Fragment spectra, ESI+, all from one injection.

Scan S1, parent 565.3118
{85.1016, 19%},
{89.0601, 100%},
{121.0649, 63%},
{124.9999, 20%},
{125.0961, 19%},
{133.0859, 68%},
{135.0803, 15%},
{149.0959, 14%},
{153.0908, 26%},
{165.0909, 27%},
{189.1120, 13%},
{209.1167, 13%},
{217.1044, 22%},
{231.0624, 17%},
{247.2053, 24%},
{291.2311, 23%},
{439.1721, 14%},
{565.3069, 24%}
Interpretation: Ion C27H50O10P+, likely [M+H]+ of C27H49O10P; structure open. Retention time: 295 s.
Structure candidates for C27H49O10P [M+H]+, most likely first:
- CCCCCCCCCc1ccc(OCCOCCOCCOCCOCCOCCOP(=O)(O)O)cc1, p=37%
- CCCCCCCCCc1ccccc1OCCOCCOCCOCCOCCOCCOP(=O)(O)O, p=12%
- CC(C)CC(C)CC(C)c1ccccc1OCCOCCOCCOCCOCCOCCOP(=O)(O)O, p=4%
- none of these, p=47%
Peaks:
- 85.1016: C6H13+
- 89.0601: C4H9O2+
- 121.0649: C8H9O+
- 124.9999: C2H6O4P+
- 125.0961: C8H13O+
- 135.0803: C9H11O+
- 149.0959: C10H13O+
- 153.0908: C9H13O2+
- 165.0909: C10H13O2+
- 189.1120: C9H17O4+
- 209.1167: C12H17O3+
- 231.0624: C6H16O7P+
- 247.2053: C17H27O+
- 291.2311: C19H31O2+
- 439.1721: C18H32O10P+
- 565.3069: precursor

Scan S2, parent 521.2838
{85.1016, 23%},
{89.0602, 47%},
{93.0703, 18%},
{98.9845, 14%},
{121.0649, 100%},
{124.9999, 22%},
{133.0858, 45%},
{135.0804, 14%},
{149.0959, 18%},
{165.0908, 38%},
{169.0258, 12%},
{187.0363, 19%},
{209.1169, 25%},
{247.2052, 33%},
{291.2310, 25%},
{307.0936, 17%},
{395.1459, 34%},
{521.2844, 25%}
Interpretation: Small ions: 149.0959 C10H13O+, 135.0804 C9H11O+, 121.0649 C8H9O+, 93.0703 C7H9+, 89.0602 C4H9O2+, 85.1016 C6H13+. Retention time: 295 s.

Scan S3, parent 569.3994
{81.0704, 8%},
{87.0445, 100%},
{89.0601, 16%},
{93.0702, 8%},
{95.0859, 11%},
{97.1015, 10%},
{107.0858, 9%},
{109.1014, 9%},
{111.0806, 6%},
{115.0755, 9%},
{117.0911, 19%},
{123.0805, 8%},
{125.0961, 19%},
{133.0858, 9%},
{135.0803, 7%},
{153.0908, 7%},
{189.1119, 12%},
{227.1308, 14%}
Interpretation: Small ions: 135.0803 C9H11O+, 125.0961 C8H13O+, 123.0805 C8H11O+, 117.0911 C6H13O2+, 115.0755 C6H11O2+, 111.0806 C7H11O+, 109.1014 C8H13+, 107.0858 C8H11+, 97.1015 C7H13+, 95.0859 C7H11+, 93.0702 C7H9+, 89.0601 C4H9O2+, 87.0445 C4H7O2+, 81.0704 C6H9+. Retention time: 295 s.

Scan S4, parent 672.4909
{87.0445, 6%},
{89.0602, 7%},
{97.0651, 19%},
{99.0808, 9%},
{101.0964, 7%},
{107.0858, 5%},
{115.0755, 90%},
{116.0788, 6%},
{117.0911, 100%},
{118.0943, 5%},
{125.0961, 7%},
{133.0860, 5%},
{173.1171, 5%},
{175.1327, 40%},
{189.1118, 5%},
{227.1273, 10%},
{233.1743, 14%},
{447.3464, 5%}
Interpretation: Ion C33H70NO12+, likely [M+NH4]+ of C33H66O12; structure open. A better scan would help confirm this. Retention time: 295 s.
Structure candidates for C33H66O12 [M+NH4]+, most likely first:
- CC(O)COC(C)COC(C)COC(C)COC(C)COC(C)COC(C)COC(C)COC(C)COC(C)COCC1CO1 (in silico), p=11%
- none of these, p=89%
Peaks:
- 87.0445: C4H7O2+
- 89.0602: C4H9O2+
- 97.0651: C6H9O+
- 99.0808: C6H11O+
- 101.0964: C6H13O+
- 107.0858: C8H11+
- 115.0755: C6H11O2+
- 117.0911: C6H13O2+
- 125.0961: C8H13O+
- 173.1171: C9H17O3+
- 175.1327: C9H19O3+
- 189.1118: C9H17O4+
- 227.1273: C12H19O4+
- 233.1743: C12H25O4+

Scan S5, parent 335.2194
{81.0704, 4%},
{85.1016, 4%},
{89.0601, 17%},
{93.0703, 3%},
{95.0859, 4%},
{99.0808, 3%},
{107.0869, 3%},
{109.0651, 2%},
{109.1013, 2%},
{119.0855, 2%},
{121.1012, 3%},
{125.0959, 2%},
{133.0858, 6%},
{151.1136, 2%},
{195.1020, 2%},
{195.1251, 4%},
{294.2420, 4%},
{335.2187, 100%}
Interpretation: Best ion formula, uncertain: C18H32NaO4+. Retention time: 296 s.
Peaks:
- 81.0704: C6H9+
- 85.1016: C6H13+
- 93.0703: C7H9+
- 95.0859: C7H11+
- 99.0808: C6H11O+
- 109.0651: C7H9O+
- 109.1013: C8H13+
- 119.0855: C9H11+
- 121.1012: C9H13+
- 125.0959: C8H13O+
- 195.1020: C11H15O3+
- 335.2187: precursor

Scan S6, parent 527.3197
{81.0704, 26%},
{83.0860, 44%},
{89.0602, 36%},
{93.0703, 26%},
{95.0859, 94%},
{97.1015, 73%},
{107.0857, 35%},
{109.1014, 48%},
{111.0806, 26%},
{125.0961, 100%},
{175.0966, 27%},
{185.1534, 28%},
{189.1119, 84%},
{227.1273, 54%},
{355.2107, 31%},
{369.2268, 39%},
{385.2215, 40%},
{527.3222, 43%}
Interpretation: Small ions: 125.0961 C8H13O+, 111.0806 C7H11O+, 109.1014 C8H13+, 107.0857 C8H11+, 97.1015 C7H13+, 95.0859 C7H11+, 93.0703 C7H9+, 89.0602 C4H9O2+, 83.0860 C6H11+, 81.0704 C6H9+. Formula candidates: C28H47O9+ (97% of fragment height). Retention time: 296 s.

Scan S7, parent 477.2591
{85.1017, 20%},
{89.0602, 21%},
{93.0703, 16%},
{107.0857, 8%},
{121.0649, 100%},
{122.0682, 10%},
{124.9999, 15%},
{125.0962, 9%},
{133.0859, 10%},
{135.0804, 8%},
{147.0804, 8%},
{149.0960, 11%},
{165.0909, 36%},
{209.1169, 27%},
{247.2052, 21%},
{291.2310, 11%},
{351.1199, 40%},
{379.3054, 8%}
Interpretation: Formula candidates: C25H37N2O7+ (89% of fragment height); C23H42O8P+ (89% of fragment height). If C25H37N2O7+: fragment formulas: 351.1199 C16H19N2O7+, 291.2310 C19H31O2+, 247.2052 C17H27O+, 209.1169 C12H17O3+, 165.0909 C10H13O2+, 149.0960 C10H13O+, 147.0804 C10H11O+, 135.0804 C9H11O+, 125.0962 C8H13O+, 121.0649 C8H9O+, 107.0857 C8H11+, 93.0703 C7H9+, 85.1017 C6H13+. Retention time: 297 s.

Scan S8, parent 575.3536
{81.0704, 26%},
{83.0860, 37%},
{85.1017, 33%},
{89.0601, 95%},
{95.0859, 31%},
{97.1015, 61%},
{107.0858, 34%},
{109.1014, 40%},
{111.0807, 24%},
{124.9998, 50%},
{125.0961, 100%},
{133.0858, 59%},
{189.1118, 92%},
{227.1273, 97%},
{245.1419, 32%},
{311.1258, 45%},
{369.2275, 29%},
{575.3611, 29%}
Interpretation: Small ions: 125.0961 C8H13O+, 111.0807 C7H11O+, 109.1014 C8H13+, 107.0858 C8H11+, 97.1015 C7H13+, 95.0859 C7H11+, 89.0601 C4H9O2+, 85.1017 C6H13+, 83.0860 C6H11+, 81.0704 C6H9+. Formula candidates: C31H52NaO8+ (96% of fragment height). Retention time: 297 s.

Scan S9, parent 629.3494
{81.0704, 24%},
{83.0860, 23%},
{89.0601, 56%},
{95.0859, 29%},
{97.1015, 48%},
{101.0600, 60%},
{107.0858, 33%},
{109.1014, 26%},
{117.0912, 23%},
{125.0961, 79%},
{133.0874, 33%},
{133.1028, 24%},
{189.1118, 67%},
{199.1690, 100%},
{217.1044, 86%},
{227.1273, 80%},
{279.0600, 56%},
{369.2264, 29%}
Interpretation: Small ions: 125.0961 C8H13O+, 117.0912 C6H13O2+, 109.1014 C8H13+, 107.0858 C8H11+, 101.0600 C5H9O2+, 97.1015 C7H13+, 95.0859 C7H11+, 89.0601 C4H9O2+, 83.0860 C6H11+, 81.0704 C6H9+. Retention time: 297 s.

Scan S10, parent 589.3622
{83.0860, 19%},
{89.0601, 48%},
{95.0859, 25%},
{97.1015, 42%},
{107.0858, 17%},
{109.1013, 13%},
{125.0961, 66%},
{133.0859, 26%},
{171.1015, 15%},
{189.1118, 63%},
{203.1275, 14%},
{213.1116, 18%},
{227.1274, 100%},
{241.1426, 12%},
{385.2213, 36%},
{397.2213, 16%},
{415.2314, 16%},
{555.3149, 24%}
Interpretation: Small ions: 171.1015 C9H15O3+, 125.0961 C8H13O+, 109.1013 C8H13+, 107.0858 C8H11+, 97.1015 C7H13+, 95.0859 C7H11+, 89.0601 C4H9O2+, 83.0860 C6H11+. Retention time: 297 s.

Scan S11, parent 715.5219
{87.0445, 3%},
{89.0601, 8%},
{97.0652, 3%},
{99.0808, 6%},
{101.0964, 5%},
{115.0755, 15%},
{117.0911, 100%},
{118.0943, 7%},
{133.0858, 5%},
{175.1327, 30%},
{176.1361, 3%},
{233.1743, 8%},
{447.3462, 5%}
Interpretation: Tentatively PPG (12), CC(O)COC(C)COC(C)COC(C)COC(C)COC(C)COC(C)COC(C)COC(C)COC(C)COC(C)COC(C)CO (C36H74O13, [M+H]+). Retention time: 298 s.
Structure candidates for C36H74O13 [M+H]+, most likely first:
- PPG (12), CC(O)COC(C)COC(C)COC(C)COC(C)COC(C)COC(C)COC(C)COC(C)COC(C)COC(C)COC(C)CO, p=67%
- none of these, p=33%
Peaks:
- 89.0601: C4H9O2+
- 99.0808: C6H11O+
- 101.0964: C6H13O+
- 115.0755: C6H11O2+
- 117.0911: C6H13O2+
- 175.1327: C9H19O3+
- 233.1743: C12H25O4+

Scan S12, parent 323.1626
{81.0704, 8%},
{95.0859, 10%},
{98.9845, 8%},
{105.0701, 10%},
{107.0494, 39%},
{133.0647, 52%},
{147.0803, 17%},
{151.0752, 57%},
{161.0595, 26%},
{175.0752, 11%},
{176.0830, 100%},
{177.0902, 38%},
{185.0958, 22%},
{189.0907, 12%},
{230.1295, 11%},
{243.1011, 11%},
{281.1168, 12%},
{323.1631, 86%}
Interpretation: Losses from the precursor: C3H6 to 281.1168. Small ions: 107.0494 C7H7O+, 105.0701 C8H9+, 95.0859 C7H11+, 81.0704 C6H9+. Formula candidates: C21H23O3+ (90% of fragment height). Retention time: 298 s.

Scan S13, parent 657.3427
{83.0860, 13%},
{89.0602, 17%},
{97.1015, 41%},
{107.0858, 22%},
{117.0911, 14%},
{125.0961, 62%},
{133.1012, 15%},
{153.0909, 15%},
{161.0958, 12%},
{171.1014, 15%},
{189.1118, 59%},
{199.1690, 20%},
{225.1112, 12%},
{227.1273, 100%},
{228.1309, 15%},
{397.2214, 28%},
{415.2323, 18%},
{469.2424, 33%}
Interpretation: Small ions: 171.1014 C9H15O3+, 125.0961 C8H13O+, 117.0911 C6H13O2+, 107.0858 C8H11+, 97.1015 C7H13+, 89.0602 C4H9O2+, 83.0860 C6H11+. Retention time: 299 s.

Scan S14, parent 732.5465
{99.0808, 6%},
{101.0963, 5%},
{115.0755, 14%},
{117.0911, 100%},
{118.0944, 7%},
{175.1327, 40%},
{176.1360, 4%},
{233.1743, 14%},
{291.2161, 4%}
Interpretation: Tentatively PPG (12), CC(O)COC(C)COC(C)COC(C)COC(C)COC(C)COC(C)COC(C)COC(C)COC(C)COC(C)COC(C)CO (C36H74O13, [M+NH4]+). Retention time: 299 s.
Structure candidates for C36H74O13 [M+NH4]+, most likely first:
- PPG (12), CC(O)COC(C)COC(C)COC(C)COC(C)COC(C)COC(C)COC(C)COC(C)COC(C)COC(C)COC(C)CO, p=69%
- OCCCOCCCOCCCOCCCOCCCOCCCOCCCOCCCOCCCOCCCOCCCOCCCO, p=5%
- none of these, p=26%
Peaks:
- 99.0808: C6H11O+
- 101.0963: C6H13O+
- 115.0755: C6H11O2+
- 117.0911: C6H13O2+
- 175.1327: C9H19O3+
- 233.1743: C12H25O4+
- 291.2161: C15H31O5+

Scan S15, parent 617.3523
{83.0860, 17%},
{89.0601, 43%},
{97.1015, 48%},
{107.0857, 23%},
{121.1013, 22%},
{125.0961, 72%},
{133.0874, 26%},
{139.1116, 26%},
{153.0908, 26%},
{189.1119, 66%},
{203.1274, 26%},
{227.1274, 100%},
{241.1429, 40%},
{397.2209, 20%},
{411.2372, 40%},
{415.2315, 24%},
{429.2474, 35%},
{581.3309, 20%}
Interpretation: Best ion formula, uncertain: C31H53O12+. Retention time: 299 s.
Peaks:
- 83.0860: C6H11+
- 89.0601: C4H9O2+
- 97.1015: C7H13+
- 107.0857: C8H11+
- 121.1013: C9H13+
- 125.0961: C8H13O+
- 139.1116: C9H15O+
- 153.0908: C9H13O2+
- 189.1119: C9H17O4+
- 203.1274: C10H19O4+
- 227.1274: C12H19O4+
- 241.1429: C13H21O4+
- 397.2209: C21H33O7+
- 411.2372: C22H35O7+
- 415.2315: C21H35O8+
- 429.2474: C22H37O8+
- 581.3309: C31H49O10+ loss of 2 H2O

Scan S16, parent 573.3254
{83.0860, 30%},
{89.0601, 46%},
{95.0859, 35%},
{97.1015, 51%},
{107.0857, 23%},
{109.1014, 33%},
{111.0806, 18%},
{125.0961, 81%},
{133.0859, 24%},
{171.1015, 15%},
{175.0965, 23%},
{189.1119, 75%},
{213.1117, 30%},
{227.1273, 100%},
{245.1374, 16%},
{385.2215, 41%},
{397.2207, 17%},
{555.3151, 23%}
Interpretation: Losses from the precursor: H2O to 555.3151. Formula candidates: C29H49O11+ (97% of fragment height). If C29H49O11+: assigned ions: 555.3151 C29H47O10+, 397.2207 C21H33O7+, 385.2215 C20H33O7+, 245.1374 C12H21O5+, 227.1273 C12H19O4+, 213.1117 C11H17O4+, 189.1119 C9H17O4+, 175.0965 C8H15O4+, 171.1015 C9H15O3+, 125.0961 C8H13O+, 111.0806 C7H11O+, 109.1014 C8H13+, 107.0857 C8H11+, 97.1015 C7H13+, 95.0859 C7H11+, 89.0601 C4H9O2+, 83.0860 C6H11+. Retention time: 300 s.

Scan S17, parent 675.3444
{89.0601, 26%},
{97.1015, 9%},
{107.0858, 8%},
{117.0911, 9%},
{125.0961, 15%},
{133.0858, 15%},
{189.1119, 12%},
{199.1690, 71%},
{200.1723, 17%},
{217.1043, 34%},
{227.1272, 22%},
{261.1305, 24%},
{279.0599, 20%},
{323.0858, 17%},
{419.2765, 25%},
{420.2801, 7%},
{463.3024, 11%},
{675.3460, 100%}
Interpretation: Small ions: 125.0961 C8H13O+, 117.0911 C6H13O2+, 107.0858 C8H11+, 97.1015 C7H13+, 89.0601 C4H9O2+. Retention time: 300 s.

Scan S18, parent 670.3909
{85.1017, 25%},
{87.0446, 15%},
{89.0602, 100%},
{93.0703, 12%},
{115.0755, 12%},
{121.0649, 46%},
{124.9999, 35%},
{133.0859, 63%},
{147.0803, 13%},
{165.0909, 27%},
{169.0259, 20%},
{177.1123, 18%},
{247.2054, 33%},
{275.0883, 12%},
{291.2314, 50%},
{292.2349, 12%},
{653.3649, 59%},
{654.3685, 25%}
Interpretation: Best ion formula, uncertain: C31H61NO12P+. Retention time: 301 s.
Structure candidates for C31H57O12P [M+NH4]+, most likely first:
- CCCCCCCCCc1ccc(OCCOCCOCCOCCOCCOCCOCCOCCOP(=O)(O)O)cc1, p=47%
- none of these, p=53%
Peaks:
- 85.1017: C6H13+
- 87.0446: C4H7O2+
- 89.0602: C4H9O2+
- 93.0703: C7H9+
- 115.0755: C6H11O2+
- 121.0649: C8H9O+
- 124.9999: C2H6O4P+
- 147.0803: C10H11O+
- 165.0909: C10H13O2+
- 169.0259: C4H10O5P+
- 247.2054: C17H27O+
- 275.0883: C8H20O8P+
- 291.2314: C19H31O2+
- 653.3649: C31H58O12P+ loss of NH3

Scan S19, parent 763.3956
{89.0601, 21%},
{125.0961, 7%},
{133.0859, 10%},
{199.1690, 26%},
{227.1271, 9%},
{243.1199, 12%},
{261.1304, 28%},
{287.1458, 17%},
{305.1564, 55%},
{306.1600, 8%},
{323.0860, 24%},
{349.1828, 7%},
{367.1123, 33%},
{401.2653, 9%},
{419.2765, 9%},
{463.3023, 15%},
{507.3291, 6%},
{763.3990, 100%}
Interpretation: Best ion formula, uncertain: C35H65NaO14P+. This ion alone may not settle the call. Retention time: 301 s.
Peaks:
- 89.0601: C4H9O2+
- 125.0961: C8H13O+
- 199.1690: C12H23O2+
- 227.1271: C12H19O4+
- 243.1199: C10H20NaO5+
- 261.1304: C10H22NaO6+
- 287.1458: C12H24NaO6+
- 305.1564: C12H26NaO7+
- 349.1828: C14H30NaO8+
- 419.2765: C23H40NaO5+
- 463.3023: C25H44NaO6+
- 507.3291: C27H48NaO7+
- 763.3990: precursor

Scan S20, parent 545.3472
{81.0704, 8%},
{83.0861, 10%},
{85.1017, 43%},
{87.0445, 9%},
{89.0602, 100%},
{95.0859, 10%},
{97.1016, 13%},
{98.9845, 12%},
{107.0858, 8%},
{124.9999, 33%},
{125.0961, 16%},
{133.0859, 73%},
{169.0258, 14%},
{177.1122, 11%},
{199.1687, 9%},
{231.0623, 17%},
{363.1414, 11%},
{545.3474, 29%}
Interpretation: Small ions: 125.0961 C8H13O+, 107.0858 C8H11+, 97.1016 C7H13+, 95.0859 C7H11+, 89.0602 C4H9O2+, 87.0445 C4H7O2+, 85.1017 C6H13+, 83.0861 C6H11+, 81.0704 C6H9+. Retention time: 301 s.

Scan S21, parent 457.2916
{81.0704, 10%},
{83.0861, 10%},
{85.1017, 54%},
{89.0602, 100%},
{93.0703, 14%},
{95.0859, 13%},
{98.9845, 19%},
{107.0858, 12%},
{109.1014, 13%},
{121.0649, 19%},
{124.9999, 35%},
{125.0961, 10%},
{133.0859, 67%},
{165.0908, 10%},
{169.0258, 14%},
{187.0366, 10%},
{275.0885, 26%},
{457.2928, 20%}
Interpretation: Small ions: 125.0961 C8H13O+, 121.0649 C8H9O+, 109.1014 C8H13+, 107.0858 C8H11+, 95.0859 C7H11+, 93.0703 C7H9+, 89.0602 C4H9O2+, 85.1017 C6H13+, 83.0861 C6H11+, 81.0704 C6H9+. Formula candidates: C21H46O8P+ (100% of fragment height). Retention time: 301 s.

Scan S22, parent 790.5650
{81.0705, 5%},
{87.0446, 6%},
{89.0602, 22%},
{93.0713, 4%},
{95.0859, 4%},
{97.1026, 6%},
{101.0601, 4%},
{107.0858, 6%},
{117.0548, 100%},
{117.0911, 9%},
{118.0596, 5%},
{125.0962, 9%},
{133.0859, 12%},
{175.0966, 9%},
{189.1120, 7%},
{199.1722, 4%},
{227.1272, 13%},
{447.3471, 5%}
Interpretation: Small ions: 125.0962 C8H13O+, 117.0911 C6H13O2+, 117.0548 C5H9O3+, 107.0858 C8H11+, 89.0602 C4H9O2+, 87.0446 C4H7O2+. Retention time: 302 s.

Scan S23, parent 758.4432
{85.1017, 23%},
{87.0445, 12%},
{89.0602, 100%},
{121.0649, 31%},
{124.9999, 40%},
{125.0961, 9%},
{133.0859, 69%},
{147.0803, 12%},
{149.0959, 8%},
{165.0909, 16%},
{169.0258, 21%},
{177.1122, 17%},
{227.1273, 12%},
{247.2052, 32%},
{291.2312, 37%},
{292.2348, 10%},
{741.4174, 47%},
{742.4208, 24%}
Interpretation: [M+NH4]+ of C35H65O14P; a weak lead is CCCCCCCCCc1ccc(OCCOCCOCCOCCOCCOCCOCCOCCOCCOCCOP(=O)(O)O)cc1 or something close to it. Retention time: 302 s.
Structure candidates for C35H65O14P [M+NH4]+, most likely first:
- CCCCCCCCCc1ccc(OCCOCCOCCOCCOCCOCCOCCOCCOCCOCCOP(=O)(O)O)cc1, p=34%
- CCCCCCCCCc1ccccc1OCCOCCOCCOCCOCCOCCOCCOCCOCCOCCOP(=O)(O)O, p=15%
- none of these, p=51%
Peaks:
- 85.1017: C6H13+
- 87.0445: C4H7O2+
- 89.0602: C4H9O2+
- 121.0649: C8H9O+
- 124.9999: C2H6O4P+
- 125.0961: C8H13O+
- 147.0803: C10H11O+
- 149.0959: C10H13O+
- 165.0909: C10H13O2+
- 169.0258: C4H10O5P+
- 227.1273: C12H19O4+
- 247.2052: C17H27O+
- 291.2312: C19H31O2+
- 741.4174: C35H66O14P+ loss of NH3

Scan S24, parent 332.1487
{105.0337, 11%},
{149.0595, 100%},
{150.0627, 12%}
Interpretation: [M+NH4]+ of C18H18O5, probably Diethylene glycol dibenzoate, O=C(OCCOCCOC(=O)c1ccccc1)c1ccccc1. Retention time: 302 s.
Structure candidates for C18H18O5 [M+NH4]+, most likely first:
- Diethylene glycol dibenzoate, O=C(OCCOCCOC(=O)c1ccccc1)c1ccccc1, p=86%
- none of these, p=14%
Peaks:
- 105.0337: C7H5O+ benzoyl
- 149.0595: C9H9O2+

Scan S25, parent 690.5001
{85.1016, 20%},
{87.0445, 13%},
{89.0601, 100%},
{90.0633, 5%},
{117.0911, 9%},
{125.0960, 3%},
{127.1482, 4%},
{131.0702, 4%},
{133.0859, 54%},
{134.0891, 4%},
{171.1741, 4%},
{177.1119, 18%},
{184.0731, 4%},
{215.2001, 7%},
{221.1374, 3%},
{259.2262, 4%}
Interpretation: Tentatively CCCCCCCCCOCCOCCOCCOCCOCCOCCOCCOCCOCCOCCOCCOCCO (C33H68O13, [M+NH4]+). Retention time: 303 s.
Structure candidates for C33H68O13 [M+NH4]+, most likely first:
- CCCCCCCCCOCCOCCOCCOCCOCCOCCOCCOCCOCCOCCOCCOCCO, p=51%
- none of these, p=49%
Peaks:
- 85.1016: C6H13+
- 87.0445: C4H7O2+
- 89.0601: C4H9O2+
- 117.0911: C6H13O2+
- 215.2001: C13H27O2+
- 259.2262: C15H31O3+

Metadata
Source given for the study: drinking fountain
Mass spectrometer: Q Exactive
Preparation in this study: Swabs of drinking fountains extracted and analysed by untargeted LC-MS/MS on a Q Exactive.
Setting: public drinking fountain
Material: drinking fountain swab
Dataset: Wide MS Course Human Habitat Group 5
